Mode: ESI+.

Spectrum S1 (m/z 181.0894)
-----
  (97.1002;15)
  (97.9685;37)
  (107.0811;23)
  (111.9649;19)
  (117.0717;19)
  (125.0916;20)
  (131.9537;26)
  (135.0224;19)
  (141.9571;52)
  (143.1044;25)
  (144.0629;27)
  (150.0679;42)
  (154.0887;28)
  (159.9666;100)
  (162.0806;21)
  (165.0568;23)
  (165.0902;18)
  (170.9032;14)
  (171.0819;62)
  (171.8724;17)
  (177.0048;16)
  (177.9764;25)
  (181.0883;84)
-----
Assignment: Small ions: 107.0811 C3H11N2O2+. Formula: undetermined. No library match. Elutes at 62 s.

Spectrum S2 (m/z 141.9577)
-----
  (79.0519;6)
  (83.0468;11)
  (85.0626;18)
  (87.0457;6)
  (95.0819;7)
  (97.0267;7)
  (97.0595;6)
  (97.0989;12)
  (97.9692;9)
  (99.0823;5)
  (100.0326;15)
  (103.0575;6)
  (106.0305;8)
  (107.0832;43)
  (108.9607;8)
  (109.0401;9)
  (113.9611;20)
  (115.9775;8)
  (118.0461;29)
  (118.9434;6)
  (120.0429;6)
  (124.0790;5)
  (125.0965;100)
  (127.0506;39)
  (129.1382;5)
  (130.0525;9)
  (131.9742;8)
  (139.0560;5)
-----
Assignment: Formula: undetermined. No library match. Elutes at 63 s.

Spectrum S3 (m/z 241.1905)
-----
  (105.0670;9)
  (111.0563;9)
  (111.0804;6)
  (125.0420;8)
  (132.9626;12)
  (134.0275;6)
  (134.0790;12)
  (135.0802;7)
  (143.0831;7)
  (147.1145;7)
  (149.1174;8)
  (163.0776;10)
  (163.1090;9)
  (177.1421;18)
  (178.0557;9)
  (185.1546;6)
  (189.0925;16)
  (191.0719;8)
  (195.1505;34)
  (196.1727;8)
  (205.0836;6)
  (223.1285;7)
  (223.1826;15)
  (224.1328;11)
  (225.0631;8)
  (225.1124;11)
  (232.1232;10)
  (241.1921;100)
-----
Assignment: Small ions: 111.0804 C7H11O+. Formula: undetermined. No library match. Elutes at 175 s.

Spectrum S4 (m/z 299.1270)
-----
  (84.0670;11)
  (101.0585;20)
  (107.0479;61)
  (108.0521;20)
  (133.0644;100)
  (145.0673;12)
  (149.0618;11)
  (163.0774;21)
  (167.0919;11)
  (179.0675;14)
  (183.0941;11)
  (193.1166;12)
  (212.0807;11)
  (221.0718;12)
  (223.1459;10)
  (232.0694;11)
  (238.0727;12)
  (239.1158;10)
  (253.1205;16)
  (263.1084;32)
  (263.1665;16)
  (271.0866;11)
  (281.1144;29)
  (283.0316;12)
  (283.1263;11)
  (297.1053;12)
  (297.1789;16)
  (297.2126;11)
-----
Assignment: [M+H]+ of C18H18O4; best candidate, uncertain: Enterolactone, O=C1OCC(Cc2cccc(O)c2)C1Cc1cccc(O)c1. Elutes at 195 s.

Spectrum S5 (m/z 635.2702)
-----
  (121.0201;9)
  (148.0755;9) "C9H10NO+"
  (178.9956;9)
  (201.0998;8)
  (245.1301;20)
  (257.1242;12) "C10H17N4O4+"
  (258.1263;9) "C19H16N+"
  (287.1388;45) "C16H19N2O3+"
  (288.1432;11)
  (289.1659;7) "C15H21N4O2+"
  (303.1295;7) "C11H19N4O6+"
  (305.1483;100) "C16H21N2O4+"
  (306.1505;23)
  (325.1678;8) "C23H21N2+"
  (365.1935;7) "C20H29O6+"
  (372.1063;7) "C19H18NO7+"
  (423.1311;26) "C23H21NO7+•"
  (425.2198;8) "C28H29N2O2+"
  (429.1400;7) "C20H21N4O7+"
  (435.1763;8)
  (450.2010;7) "C25H28N3O5+ loss of C8H11NO4"
  (527.1896;7)
  (545.6919;7)
  (547.3746;6)
  (573.2771;8)
  (592.2873;7)
  (601.0931;7)
  (633.3430;22)
-----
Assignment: Ion formula probably C33H39N4O9+. This scan alone may not settle the call. Elutes at 195 s.

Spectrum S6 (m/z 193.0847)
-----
  (91.0561;9)
  (105.0326;100) "C7H5O+ loss of C4H8O2"
  (118.9228;8)
  (123.0372;7)
  (133.0983;7)
  (135.0617;7)
  (135.0761;7)
  (149.0484;9)
  (174.1377;7)
  (175.0928;6)
  (185.0166;7)
  (193.0829;46)
-----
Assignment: Ion C11H13O3+, likely [M+H]+ of C11H12O3; structure open. This scan alone may not settle the call. Elutes at 214 s.
Candidates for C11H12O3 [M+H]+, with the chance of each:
  Ethyl benzoylacetate, CCOC(=O)CC(=O)c1ccccc1 (22%)
  something else (78%)

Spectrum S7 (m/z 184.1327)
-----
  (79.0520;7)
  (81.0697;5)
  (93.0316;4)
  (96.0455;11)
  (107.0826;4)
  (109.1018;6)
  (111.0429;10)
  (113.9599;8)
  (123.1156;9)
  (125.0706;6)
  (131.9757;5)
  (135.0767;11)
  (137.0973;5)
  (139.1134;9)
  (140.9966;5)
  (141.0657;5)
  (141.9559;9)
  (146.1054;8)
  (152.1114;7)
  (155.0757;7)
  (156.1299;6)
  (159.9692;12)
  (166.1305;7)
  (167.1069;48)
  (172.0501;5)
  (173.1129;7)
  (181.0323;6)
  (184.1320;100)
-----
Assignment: Composition C10H18NO2+; not identified further. Elutes at 221 s.

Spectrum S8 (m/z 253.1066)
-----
  (87.0432;40) "C4H7O2+ loss of C9H10O3"
  (95.0828;4)
  (98.0581;5)
  (105.0312;31)
  (106.0307;9)
  (121.1047;5)
  (127.9838;5)
  (135.1181;5)
  (148.9827;5)
  (149.0594;100) "C9H9O2+ loss of C4H8O3"
  (150.0642;9)
  (159.1179;5)
  (162.0954;5)
  (163.0788;8)
  (174.0065;5)
  (181.1527;4)
  (184.8014;8)
  (194.7919;6)
  (201.0780;6)
  (219.2099;5)
  (228.0800;5)
  (229.0508;7)
  (233.1251;6)
  (235.0215;4)
  (235.0989;5)
  (237.1011;4)
  (237.1529;6)
  (241.0792;4)
-----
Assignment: Ion C13H17O5+, likely [M+H]+ of C13H16O5; structure open. Elutes at 245 s.

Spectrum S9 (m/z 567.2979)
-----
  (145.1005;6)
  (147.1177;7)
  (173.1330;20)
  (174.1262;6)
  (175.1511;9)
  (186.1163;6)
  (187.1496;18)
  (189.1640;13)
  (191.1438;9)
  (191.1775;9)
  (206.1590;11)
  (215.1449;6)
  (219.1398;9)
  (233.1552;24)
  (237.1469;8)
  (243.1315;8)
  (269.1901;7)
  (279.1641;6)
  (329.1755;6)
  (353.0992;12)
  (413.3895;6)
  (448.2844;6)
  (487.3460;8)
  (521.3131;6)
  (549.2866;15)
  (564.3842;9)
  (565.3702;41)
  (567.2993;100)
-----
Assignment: Precursor loses H2O to 549.2866. Small ions: 145.1005 C11H13+. Formula: undetermined. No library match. Elutes at 273 s.

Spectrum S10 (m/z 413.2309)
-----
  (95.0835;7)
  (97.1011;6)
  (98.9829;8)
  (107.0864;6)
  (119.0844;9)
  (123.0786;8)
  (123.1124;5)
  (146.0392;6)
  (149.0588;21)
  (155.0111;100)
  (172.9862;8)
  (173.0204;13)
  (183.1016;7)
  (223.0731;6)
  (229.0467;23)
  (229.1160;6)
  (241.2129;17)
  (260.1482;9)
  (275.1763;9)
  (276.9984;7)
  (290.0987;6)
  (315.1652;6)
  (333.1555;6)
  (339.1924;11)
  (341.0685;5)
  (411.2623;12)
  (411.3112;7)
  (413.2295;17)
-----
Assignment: Small ions: 119.0844 C9H11+, 97.1011 C7H13+. Formula: undetermined. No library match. Elutes at 292 s.

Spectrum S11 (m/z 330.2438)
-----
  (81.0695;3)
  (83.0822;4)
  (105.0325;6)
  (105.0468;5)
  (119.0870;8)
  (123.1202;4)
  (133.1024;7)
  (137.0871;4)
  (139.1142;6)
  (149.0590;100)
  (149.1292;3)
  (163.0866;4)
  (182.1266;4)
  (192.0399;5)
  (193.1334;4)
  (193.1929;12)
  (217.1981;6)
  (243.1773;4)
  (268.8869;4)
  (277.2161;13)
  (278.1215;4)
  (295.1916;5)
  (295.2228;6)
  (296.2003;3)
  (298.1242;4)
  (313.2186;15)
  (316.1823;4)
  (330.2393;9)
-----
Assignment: Ranked ion formulas (unconfirmed): C21H32NO2+ 0.45. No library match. Elutes at 311 s.

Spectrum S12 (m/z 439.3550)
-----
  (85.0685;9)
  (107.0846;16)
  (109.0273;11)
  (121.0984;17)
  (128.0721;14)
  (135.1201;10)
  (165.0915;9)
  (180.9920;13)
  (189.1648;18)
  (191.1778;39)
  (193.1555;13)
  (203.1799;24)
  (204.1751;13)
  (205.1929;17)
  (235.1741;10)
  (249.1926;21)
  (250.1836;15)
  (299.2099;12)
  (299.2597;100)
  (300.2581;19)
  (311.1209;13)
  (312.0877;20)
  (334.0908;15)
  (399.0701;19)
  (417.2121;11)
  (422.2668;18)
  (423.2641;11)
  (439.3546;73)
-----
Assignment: Composition C30H47O2+; not identified further. This scan alone may not settle the call. Much of the strong signal is not assigned to this ion. Elutes at 324 s.

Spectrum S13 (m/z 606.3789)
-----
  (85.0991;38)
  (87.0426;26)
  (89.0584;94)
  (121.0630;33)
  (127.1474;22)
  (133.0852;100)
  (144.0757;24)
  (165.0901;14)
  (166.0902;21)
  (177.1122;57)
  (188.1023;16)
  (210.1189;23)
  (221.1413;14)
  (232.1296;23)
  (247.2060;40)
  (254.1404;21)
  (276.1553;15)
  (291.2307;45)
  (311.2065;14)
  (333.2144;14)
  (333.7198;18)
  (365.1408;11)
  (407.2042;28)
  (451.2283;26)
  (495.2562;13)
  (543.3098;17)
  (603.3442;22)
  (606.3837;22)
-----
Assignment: Small ions: 144.0757 C5H10N3O2+, 127.1474 C9H19+. Formula: undetermined. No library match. Elutes at 372 s.

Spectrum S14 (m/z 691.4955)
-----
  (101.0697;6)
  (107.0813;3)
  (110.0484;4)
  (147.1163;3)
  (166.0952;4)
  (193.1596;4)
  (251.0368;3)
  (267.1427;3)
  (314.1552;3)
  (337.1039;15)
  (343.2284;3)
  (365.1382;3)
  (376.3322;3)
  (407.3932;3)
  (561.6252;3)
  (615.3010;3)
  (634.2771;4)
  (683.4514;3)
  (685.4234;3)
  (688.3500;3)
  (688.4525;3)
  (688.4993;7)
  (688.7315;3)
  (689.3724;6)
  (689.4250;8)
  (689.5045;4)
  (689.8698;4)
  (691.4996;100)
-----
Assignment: Small ions: 147.1163 C11H15+, 107.0813 C3H11N2O2+, 101.0697 C4H9N2O+. Formula: undetermined. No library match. Elutes at 450 s.

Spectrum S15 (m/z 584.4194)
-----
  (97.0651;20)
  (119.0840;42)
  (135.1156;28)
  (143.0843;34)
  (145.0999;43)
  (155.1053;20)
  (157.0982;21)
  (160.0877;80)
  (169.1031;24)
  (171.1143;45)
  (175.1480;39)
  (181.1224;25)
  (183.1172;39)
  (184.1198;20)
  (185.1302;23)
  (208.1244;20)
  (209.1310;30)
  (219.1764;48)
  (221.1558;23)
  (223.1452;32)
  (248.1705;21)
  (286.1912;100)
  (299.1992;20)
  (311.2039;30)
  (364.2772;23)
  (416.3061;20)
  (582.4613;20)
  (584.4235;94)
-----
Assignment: Small ions: 145.0999 C11H13+, 143.0843 C11H11+, 135.1156 C10H15+, 97.0651 C6H9O+. Formula: undetermined. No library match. Elutes at 489 s.

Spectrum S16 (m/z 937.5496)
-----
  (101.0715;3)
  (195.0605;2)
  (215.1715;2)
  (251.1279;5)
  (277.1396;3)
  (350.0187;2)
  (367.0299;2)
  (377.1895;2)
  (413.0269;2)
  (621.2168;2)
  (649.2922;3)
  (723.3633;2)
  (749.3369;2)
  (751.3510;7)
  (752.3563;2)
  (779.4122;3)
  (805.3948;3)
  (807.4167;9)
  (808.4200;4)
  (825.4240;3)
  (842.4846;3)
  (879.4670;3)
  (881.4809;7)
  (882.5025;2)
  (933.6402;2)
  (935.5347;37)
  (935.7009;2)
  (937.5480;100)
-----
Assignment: Precursor loses C4H8 to 881.4809. Small ions: 101.0715 C4H9N2O+. Formula: undetermined. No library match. Elutes at 544 s.

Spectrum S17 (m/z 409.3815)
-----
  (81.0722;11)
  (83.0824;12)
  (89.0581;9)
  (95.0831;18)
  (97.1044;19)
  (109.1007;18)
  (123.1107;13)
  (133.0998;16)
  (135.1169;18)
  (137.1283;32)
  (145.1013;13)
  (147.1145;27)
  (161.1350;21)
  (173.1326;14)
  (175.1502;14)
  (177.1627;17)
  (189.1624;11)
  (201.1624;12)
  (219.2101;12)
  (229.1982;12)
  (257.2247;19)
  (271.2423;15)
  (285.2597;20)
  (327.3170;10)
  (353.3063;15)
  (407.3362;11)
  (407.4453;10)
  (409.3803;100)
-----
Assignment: Ion formula probably C30H49+. Elutes at 550 s.

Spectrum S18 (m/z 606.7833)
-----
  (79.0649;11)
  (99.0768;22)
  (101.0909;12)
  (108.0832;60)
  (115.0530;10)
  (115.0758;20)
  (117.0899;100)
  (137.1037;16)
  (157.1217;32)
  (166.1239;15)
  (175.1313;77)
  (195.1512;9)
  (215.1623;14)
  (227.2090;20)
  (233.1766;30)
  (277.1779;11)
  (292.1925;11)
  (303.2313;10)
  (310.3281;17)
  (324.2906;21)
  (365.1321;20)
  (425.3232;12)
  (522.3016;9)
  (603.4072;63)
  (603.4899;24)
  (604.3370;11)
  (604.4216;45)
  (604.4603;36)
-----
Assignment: Small ions: 115.0758 C6H11O2+, 115.0530 C9H7+. Formula: undetermined. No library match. Elutes at 578 s.

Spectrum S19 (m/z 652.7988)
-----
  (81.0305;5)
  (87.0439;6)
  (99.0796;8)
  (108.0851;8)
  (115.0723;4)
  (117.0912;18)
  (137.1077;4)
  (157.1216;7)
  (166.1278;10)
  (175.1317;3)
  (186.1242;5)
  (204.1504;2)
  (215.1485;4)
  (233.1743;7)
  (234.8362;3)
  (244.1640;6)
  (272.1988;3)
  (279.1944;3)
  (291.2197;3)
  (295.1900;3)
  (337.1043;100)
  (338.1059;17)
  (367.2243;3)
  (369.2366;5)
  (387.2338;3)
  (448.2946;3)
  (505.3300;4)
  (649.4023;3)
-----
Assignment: Small ions: 117.0912 C6H13O2+, 87.0439 C4H7O2+. Formula: undetermined. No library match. Elutes at 603 s.

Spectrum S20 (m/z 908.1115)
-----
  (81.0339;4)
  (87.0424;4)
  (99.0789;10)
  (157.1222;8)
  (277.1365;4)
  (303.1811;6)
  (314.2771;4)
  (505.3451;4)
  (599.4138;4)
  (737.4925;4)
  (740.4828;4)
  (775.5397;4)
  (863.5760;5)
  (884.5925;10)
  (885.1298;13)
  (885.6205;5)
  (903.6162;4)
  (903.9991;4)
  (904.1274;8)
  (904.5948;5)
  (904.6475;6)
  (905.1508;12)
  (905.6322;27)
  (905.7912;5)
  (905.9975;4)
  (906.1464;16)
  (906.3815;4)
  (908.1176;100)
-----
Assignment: Small ions: 157.1222 C9H17O2+, 81.0339 C5H5O+. Formula: undetermined. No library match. Elutes at 615 s.

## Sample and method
Source: Homo sapiens
Acquired on: maXis
Study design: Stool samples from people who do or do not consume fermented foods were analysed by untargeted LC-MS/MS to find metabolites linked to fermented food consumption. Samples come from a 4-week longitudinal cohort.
Material: feces
Data set: Danone fermentation study
